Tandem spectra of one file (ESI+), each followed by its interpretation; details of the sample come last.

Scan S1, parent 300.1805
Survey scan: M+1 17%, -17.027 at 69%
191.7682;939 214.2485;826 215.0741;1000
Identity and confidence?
Best ion formula, uncertain: C15H26NO5+. This scan alone may not settle the call. Much of the strong signal is not assigned to this ion. tR 1691 s. Collision energy 30.

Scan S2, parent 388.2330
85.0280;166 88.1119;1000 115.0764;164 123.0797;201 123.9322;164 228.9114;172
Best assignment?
Best ion formula, uncertain: C19H34NO7+. This scan alone may not settle the call. Confidence 0.84. The spectrum may be mixed. tR 1692 s. Collision energy 30.
Annotated peaks: 85.0280 C4H5O2+; 88.1119 C5H14N+; 123.0797 C8H11O+

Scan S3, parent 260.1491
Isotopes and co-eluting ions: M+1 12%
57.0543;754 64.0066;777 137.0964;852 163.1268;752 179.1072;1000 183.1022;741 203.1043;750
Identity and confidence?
Best ion formula, uncertain: C12H22NO5+. tR 1690 s. Collision energy 30.

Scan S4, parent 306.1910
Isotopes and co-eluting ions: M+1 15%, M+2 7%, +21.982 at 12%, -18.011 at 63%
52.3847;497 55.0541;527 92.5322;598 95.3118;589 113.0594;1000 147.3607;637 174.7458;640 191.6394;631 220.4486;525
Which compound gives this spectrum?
The ion is C14H28NO6+. This scan alone may not settle the call. Much of the strong signal is not assigned to this ion. tR 1691 s. Collision energy 30.

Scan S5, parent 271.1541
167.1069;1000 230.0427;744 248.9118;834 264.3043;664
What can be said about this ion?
Best ion formula, uncertain: C14H23O5+. This ion alone may not settle the call. Much of the strong signal is not assigned to this ion. The spectrum may be mixed. tR 1692 s. Collision energy 30.

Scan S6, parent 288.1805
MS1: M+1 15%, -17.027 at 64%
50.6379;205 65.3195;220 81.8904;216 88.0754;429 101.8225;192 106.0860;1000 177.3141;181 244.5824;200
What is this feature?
The ion is C14H26NO5+. Confidence 0.93. tR 1692 s. Collision energy 30.
Annotated peaks: 88.0754 C4H10NO+; 106.0860 C4H12NO2+

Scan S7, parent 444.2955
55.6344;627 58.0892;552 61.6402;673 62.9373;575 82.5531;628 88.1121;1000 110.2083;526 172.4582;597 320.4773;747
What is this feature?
Best ion formula, uncertain: C23H42NO7+. This scan alone may not settle the call. Much of the strong signal is not assigned to this ion. The spectrum may be mixed. tR 1691 s. Collision energy 30.

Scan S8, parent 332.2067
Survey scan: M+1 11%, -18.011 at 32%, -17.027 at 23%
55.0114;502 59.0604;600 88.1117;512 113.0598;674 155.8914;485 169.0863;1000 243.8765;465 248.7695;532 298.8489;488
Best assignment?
Best ion formula, uncertain: C16H30NO6+. This scan alone may not settle the call. Much of the strong signal is not assigned to this ion. tR 1691 s. Collision energy 30.

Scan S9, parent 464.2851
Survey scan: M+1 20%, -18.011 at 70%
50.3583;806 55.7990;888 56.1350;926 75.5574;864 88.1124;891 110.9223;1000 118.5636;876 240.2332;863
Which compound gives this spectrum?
Best ion formula, uncertain: C22H42NO9+. This scan alone may not settle the call. Much of the strong signal is not assigned to this ion. tR 1691 s. Collision energy 30.

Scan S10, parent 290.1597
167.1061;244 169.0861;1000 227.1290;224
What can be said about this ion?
Best ion formula, uncertain: C13H24NO6+. Confidence 0.85. The spectrum may be mixed. tR 1692 s. Collision energy 30.
Chance of each structure for C13H23NO6 [M+H]+: diethyl 2-[(2S)-4-methyl-1-nitropentan-2-yl]propanedioate, CCOC(=O)C(C(=O)OCC)C(CC(C)C)C[N+](=O)[O-], p=0.26; not listed, p=0.74
Annotated peaks: 167.1061 C10H15O2+; 169.0861 C9H13O3+

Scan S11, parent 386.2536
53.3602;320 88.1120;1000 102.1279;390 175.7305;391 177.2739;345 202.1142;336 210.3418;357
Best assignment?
Best ion formula, uncertain: C20H36NO6+. This scan alone may not settle the call. Much of the strong signal is not assigned to this ion. The spectrum may be mixed. tR 1691 s. Collision energy 30.

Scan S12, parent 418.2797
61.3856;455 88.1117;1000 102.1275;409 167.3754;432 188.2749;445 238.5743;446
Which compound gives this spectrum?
Best ion formula, uncertain: C21H40NO7+. This scan alone may not settle the call. Much of the strong signal is not assigned to this ion. The spectrum may be mixed. tR 1691 s. Collision energy 30.

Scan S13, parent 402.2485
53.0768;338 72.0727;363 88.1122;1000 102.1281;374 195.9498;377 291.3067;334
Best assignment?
Best ion formula, uncertain: C20H36NO7+. This scan alone may not settle the call. Much of the strong signal is not assigned to this ion. The spectrum may be mixed. tR 1692 s. Collision energy 30.

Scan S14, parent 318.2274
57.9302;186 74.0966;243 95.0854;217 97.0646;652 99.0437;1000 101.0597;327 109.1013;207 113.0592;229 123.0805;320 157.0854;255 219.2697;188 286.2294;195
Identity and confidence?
Best ion formula, uncertain: C16H32NO5+. Confidence 0.83. The spectrum may be mixed. tR 1692 s. Collision energy 30.
Annotated peaks: 74.0966 C4H12N+; 95.0854 C7H11+; 97.0646 C6H9O+; 99.0437 C5H7O2+; 101.0597 C5H9O2+; 109.1013 C8H13+; 113.0592 C6H9O2+; 123.0805 C8H11O+; 157.0854 C8H13O3+

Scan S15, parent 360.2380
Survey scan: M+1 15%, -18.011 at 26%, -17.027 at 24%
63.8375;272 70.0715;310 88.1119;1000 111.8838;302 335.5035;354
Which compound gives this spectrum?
Best ion formula, uncertain: C18H34NO6+. Much of the strong signal is not assigned to this ion. tR 1691 s. Collision energy 30.

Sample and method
Acquired on: Thermo Orbitrap ID-X Tribrid
This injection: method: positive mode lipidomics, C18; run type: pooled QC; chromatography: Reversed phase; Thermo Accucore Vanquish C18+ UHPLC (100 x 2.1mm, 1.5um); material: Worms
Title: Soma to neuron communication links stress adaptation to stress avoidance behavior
